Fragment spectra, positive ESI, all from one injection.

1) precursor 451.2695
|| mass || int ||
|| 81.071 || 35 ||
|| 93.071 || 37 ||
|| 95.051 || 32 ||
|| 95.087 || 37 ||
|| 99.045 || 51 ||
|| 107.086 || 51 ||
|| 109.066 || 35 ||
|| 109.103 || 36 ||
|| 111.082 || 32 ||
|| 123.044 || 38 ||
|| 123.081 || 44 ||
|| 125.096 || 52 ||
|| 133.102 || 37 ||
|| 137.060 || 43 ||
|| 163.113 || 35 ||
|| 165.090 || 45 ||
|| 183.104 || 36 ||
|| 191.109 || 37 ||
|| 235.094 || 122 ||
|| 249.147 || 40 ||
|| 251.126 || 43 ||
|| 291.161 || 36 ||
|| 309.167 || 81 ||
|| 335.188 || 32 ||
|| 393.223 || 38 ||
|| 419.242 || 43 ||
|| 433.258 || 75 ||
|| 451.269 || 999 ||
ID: Precursor loses CH4O to 419.242. Fragments with one fitting formula: 137.060 C8H9O2+, 133.102 C10H13+, 107.086 C8H11+, 99.045 C5H7O2+. tR 233 s.

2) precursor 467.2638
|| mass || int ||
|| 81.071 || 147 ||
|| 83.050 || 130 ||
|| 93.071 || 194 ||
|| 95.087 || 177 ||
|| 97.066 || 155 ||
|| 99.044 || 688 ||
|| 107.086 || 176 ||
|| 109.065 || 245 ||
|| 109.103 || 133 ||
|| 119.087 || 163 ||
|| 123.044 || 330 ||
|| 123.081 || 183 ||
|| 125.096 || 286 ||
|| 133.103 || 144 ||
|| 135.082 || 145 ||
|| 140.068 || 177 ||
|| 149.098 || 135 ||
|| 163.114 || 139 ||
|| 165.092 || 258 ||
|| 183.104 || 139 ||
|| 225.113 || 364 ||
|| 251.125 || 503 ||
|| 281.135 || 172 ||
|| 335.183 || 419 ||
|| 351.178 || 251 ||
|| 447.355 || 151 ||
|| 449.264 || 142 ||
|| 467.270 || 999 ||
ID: Fragments with one fitting formula: 109.065 C7H9O+, 107.086 C8H11+, 99.044 C5H7O2+. tR 233 s.

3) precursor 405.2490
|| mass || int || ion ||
|| 79.055 || 137 || C6H7+ ||
|| 81.070 || 141 || C6H9+ ||
|| 83.050 || 85 || C5H7O+ ||
|| 83.086 || 210 || C6H11+ ||
|| 85.066 || 74 || C5H9O+ ||
|| 93.071 || 101 ||  ||
|| 95.086 || 78 || C7H11+ ||
|| 97.102 || 657 || C7H13+ ||
|| 107.086 || 333 || C8H11+ ||
|| 109.065 || 84 || C7H9O+ ||
|| 109.103 || 125 ||  ||
|| 123.081 || 74 ||  ||
|| 125.096 || 999 ||  ||
|| 135.080 || 99 || C9H11O+ ||
|| 137.060 || 89 || C8H9O2+ ||
|| 143.107 || 204 || C8H15O2+ ||
|| 153.091 || 162 || C9H13O2+ ||
|| 171.101 || 172 || C9H15O3+ ||
|| 189.112 || 768 || C9H17O4+ ||
|| 190.115 || 114 ||  ||
|| 217.143 || 484 || C11H21O4+ (C9H16O4 lost) ||
|| 227.127 || 477 || C12H19O4+ (C8H18O4 lost) ||
|| 245.138 || 546 || C12H21O5+ (C8H16O3 lost) ||
|| 291.157 || 80 ||  ||
|| 369.227 || 276 || C20H33O6+ (2 H2O lost) ||
|| 370.232 || 85 ||  ||
|| 387.237 || 971 || C20H35O7+ (H2O lost) ||
|| 388.241 || 300 ||  ||
ID: Best ion formula, uncertain: C20H37O8+. tR 234 s.

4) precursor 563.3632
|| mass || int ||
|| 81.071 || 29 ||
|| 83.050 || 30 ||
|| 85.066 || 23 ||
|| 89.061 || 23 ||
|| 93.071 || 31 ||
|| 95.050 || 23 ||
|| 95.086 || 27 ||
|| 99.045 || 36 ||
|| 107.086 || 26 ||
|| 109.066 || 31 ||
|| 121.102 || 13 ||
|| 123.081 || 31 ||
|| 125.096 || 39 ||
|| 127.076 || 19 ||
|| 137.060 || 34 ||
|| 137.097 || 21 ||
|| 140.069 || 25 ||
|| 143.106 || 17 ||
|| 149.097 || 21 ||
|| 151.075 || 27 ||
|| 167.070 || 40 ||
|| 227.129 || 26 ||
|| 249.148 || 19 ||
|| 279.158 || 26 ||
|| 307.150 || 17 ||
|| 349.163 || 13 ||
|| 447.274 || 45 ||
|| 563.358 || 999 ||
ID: Fragments with one fitting formula: 137.097 C9H13O+, 127.076 C7H11O2+. tR 235 s.

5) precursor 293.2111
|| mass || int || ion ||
|| 81.070 || 300 || C6H9+ ||
|| 83.086 || 180 || C6H11+ ||
|| 91.055 || 560 || C7H7+ ||
|| 93.070 || 392 || C7H9+ ||
|| 95.049 || 207 || C6H7O+ (C12H22O2 lost) ||
|| 95.086 || 378 || C7H11+ (C11H18O3 lost) ||
|| 99.045 || 341 || C5H7O2+ (C13H22O lost) ||
|| 99.081 || 179 || C6H11O+ (C12H18O2 lost) ||
|| 105.070 || 582 || C8H9+ (C10H20O3 lost) ||
|| 107.086 || 373 || C8H11+ (C10H18O3 lost) ||
|| 109.065 || 209 || C7H9O+ (C11H20O2 lost) ||
|| 109.102 || 302 || C8H13+ (C10H16O3 lost) ||
|| 111.081 || 180 || C7H11O+ (C11H18O2 lost) ||
|| 117.070 || 394 || C9H9+ (C9H20O3 lost) ||
|| 119.086 || 310 || C9H11+ (C9H18O3 lost) ||
|| 121.101 || 285 ||  ||
|| 123.081 || 281 ||  ||
|| 125.096 || 206 ||  ||
|| 133.101 || 272 || C10H13+ (C8H16O3 lost) ||
|| 135.117 || 241 || C10H15+ (C8H14O3 lost) ||
|| 137.096 || 178 || C9H13O+ (C9H16O2 lost) ||
|| 145.101 || 170 || C11H13+ (C7H16O3 lost) ||
|| 147.117 || 230 || C11H15+ (C7H14O3 lost) ||
|| 149.096 || 229 || C10H13O+ (C8H16O2 lost) ||
|| 151.112 || 267 || C10H15O+ (C8H14O2 lost) ||
|| 233.132 || 999 ||  ||
|| 275.205 || 343 ||  ||
|| 277.220 || 183 ||  ||
ID: C18H29O3+; most likely C18H28O3 as [M+H]+. No structure assigned. Estimated probability 0.79. tR 235 s.

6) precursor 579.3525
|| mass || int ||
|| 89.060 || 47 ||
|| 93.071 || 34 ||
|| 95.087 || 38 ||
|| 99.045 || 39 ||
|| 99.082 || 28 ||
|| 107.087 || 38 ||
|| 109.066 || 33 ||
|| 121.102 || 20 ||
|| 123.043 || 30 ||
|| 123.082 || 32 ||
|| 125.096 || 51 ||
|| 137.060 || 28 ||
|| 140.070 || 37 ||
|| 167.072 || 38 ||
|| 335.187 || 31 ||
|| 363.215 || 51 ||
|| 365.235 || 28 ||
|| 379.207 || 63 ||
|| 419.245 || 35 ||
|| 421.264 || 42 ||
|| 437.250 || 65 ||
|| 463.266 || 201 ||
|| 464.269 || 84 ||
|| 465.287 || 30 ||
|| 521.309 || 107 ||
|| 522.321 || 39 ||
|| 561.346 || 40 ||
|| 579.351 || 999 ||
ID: Best ion formula, uncertain: C32H51O9+. A better scan would help confirm this. tR 237 s.

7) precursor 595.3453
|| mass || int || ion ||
|| 81.071 || 71 ||  ||
|| 89.061 || 95 ||  ||
|| 93.071 || 69 ||  ||
|| 97.066 || 61 ||  ||
|| 99.045 || 69 ||  ||
|| 107.087 || 76 ||  ||
|| 123.043 || 66 || C7H7O2+ ||
|| 135.082 || 59 ||  ||
|| 137.060 || 67 || C8H9O2+ ||
|| 140.068 || 112 ||  ||
|| 151.076 || 72 || C9H11O2+ ||
|| 153.092 || 71 ||  ||
|| 165.092 || 62 ||  ||
|| 167.070 || 193 || C9H11O3+ ||
|| 184.073 || 105 || C9H12O4+• ||
|| 193.123 || 79 || C12H17O2+ ||
|| 293.176 || 60 || C17H25O4+ ||
|| 353.199 || 57 ||  ||
|| 379.209 || 361 || C19H32NaO6+ ||
|| 380.219 || 78 || C21H32O6+• ||
|| 393.232 || 87 ||  ||
|| 421.225 || 70 ||  ||
|| 437.250 || 202 || C22H38NaO7+ (C8H14O3 lost) ||
|| 438.258 || 58 ||  ||
|| 453.254 || 69 ||  ||
|| 479.262 || 204 || C24H40NaO8+ (C6H12O2 lost) ||
|| 537.313 || 92 ||  ||
|| 595.346 || 999 || C30H52NaO10+ precursor ||
ID: C30H52NaO10+; most likely C30H52O10 as [M+Na]+. No structure assigned. A better scan would help confirm this. Estimated probability 0.75. tR 237 s.

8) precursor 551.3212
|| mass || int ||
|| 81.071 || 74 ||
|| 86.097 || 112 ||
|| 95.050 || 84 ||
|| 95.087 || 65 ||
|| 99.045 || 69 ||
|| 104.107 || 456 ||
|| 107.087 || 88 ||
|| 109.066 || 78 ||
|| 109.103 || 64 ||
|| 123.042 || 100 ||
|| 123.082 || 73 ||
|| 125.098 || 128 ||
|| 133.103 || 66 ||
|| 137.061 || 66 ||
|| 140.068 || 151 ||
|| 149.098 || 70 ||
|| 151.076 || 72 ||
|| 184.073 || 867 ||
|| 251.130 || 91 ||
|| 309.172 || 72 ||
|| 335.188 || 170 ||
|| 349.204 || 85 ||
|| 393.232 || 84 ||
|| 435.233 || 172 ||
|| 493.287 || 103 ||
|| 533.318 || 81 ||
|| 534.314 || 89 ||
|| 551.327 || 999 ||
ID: Fragments with one fitting formula: 151.076 C9H11O2+, 104.107 C5H14NO+, 86.097 C5H12N+. tR 237 s.

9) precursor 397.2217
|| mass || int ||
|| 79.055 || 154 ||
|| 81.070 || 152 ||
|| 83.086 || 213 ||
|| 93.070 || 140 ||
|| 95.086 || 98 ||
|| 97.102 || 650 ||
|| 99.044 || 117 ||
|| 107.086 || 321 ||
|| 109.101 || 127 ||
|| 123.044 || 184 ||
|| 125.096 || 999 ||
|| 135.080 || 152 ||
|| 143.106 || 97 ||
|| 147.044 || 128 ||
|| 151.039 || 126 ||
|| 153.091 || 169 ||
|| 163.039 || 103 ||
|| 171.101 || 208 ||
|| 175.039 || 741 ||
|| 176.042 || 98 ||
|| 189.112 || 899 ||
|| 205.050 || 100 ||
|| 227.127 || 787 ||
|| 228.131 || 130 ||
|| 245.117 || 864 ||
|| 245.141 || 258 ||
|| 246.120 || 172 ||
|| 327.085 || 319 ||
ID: Fragments with one fitting formula: 171.101 C9H15O3+, 135.080 C9H11O+, 123.044 C7H7O2+, 109.101 C8H13+, 107.086 C8H11+, 99.044 C5H7O2+, 97.102 C7H13+, 95.086 C7H11+, 93.070 C7H9+, 83.086 C6H11+, 81.070 C6H9+, 79.055 C6H7+. tR 238 s.

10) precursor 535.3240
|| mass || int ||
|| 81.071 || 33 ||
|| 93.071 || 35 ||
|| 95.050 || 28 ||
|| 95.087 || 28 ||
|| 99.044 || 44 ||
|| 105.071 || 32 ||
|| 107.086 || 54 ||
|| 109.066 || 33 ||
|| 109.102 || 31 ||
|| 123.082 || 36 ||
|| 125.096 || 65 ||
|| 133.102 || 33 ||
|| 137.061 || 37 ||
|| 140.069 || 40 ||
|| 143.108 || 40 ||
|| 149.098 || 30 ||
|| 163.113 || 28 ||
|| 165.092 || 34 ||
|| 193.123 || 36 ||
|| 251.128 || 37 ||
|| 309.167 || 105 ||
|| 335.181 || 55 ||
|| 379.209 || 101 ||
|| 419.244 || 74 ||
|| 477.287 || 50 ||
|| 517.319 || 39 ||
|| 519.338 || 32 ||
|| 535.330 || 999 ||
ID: Fragments with one fitting formula: 107.086 C8H11+, 99.044 C5H7O2+. tR 239 s.

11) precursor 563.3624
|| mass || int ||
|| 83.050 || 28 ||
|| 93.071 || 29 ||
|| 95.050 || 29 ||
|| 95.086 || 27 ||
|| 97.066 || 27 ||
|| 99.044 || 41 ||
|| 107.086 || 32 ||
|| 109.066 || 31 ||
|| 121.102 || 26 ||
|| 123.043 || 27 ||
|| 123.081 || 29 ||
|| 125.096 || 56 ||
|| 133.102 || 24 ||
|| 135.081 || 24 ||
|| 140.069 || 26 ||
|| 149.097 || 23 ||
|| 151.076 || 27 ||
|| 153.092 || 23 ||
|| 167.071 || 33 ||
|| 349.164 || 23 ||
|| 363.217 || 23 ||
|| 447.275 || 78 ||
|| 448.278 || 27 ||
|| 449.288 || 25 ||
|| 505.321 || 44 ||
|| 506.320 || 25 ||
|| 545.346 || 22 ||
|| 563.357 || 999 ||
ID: Fragments with one fitting formula: 167.071 C9H11O3+, 151.076 C9H11O2+, 135.081 C9H11O+, 99.044 C5H7O2+, 93.071 C7H9+. tR 240 s.

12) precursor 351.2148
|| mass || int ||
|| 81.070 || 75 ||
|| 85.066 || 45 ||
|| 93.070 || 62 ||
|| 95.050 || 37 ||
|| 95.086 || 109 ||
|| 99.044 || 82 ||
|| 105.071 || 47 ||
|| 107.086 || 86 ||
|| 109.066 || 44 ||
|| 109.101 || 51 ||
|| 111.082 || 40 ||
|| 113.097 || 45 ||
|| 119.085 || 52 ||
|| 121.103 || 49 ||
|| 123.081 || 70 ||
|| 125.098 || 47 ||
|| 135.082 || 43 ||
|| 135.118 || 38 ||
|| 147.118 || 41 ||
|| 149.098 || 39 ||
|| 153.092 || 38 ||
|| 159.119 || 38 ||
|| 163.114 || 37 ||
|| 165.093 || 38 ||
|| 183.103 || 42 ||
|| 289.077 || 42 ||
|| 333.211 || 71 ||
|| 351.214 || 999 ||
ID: Fragments with one fitting formula: 119.085 C9H11+, 109.101 C8H13+, 107.086 C8H11+, 99.044 C5H7O2+, 95.086 C7H11+, 93.070 C7H9+, 81.070 C6H9+. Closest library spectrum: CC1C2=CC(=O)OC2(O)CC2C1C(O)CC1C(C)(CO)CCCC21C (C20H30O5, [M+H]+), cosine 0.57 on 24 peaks; too weak to name it. tR 241 s.

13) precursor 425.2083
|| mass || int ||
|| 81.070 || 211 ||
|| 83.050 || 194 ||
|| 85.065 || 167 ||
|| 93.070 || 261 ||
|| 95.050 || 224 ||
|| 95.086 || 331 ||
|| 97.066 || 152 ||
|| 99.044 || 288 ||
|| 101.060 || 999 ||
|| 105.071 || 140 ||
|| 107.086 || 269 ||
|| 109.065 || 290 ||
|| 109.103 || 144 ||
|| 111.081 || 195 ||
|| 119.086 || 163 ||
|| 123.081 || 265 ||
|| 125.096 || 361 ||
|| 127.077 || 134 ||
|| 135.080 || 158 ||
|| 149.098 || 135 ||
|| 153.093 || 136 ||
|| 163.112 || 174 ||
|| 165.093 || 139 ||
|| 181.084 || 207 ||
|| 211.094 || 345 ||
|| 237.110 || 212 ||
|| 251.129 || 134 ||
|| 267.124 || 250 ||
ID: Fragments with one fitting formula: 163.112 C11H15O+, 135.080 C9H11O+, 119.086 C9H11+, 111.081 C7H11O+, 109.065 C7H9O+, 107.086 C8H11+, 101.060 C5H9O2+, 99.044 C5H7O2+, 95.086 C7H11+, 95.050 C6H7O+, 93.070 C7H9+, 85.065 C5H9O+, 83.050 C5H7O+, 81.070 C6H9+. tR 242 s.

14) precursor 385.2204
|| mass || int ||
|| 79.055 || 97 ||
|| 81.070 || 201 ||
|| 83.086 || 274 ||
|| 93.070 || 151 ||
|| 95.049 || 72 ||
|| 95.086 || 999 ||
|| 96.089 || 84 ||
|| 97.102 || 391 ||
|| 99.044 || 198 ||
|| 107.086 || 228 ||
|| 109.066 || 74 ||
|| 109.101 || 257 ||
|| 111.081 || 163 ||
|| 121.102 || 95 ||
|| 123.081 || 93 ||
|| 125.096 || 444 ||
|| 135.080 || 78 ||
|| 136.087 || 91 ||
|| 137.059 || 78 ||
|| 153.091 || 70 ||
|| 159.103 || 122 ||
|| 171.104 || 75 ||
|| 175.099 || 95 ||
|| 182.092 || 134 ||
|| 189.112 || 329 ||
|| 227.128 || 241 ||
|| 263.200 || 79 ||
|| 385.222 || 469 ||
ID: Fragments with one fitting formula: 136.087 C7H10N3+, 135.080 C9H11O+, 111.081 C7H11O+, 109.101 C8H13+, 107.086 C8H11+, 99.044 C5H7O2+, 97.102 C7H13+, 95.086 C7H11+, 95.049 C6H7O+, 93.070 C7H9+, 83.086 C6H11+, 81.070 C6H9+, 79.055 C6H7+. Ranked ion formulas (unconfirmed): C20H33O7+ (score 0.22, explains 82%). tR 242 s.

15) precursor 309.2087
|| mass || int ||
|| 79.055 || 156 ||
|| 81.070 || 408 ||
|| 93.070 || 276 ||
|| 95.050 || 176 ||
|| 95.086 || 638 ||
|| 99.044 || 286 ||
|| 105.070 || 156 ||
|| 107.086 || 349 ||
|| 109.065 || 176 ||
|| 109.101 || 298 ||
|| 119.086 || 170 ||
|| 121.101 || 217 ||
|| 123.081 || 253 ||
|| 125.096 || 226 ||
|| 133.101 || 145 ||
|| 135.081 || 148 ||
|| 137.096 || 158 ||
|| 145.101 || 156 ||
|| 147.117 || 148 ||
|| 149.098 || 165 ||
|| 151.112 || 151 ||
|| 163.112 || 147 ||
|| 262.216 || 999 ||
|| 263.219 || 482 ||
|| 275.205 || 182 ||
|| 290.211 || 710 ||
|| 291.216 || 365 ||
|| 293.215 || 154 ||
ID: Fragments with one fitting formula: 147.117 C11H15+, 145.101 C11H13+, 133.101 C10H13+, 119.086 C9H11+, 109.101 C8H13+, 109.065 C7H9O+, 107.086 C8H11+, 105.070 C8H9+, 99.044 C5H7O2+, 95.086 C7H11+, 95.050 C6H7O+, 93.070 C7H9+, 81.070 C6H9+, 79.055 C6H7+. tR 242 s.

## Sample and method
Listed for the study as a whole: Homo sapiens, environmental samples
Mass spectrometer: Orbitrap (Q-Exactive)
Study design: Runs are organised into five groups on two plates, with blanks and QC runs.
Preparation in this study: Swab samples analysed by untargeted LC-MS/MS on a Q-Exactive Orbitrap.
This injection: material: swab
Accession: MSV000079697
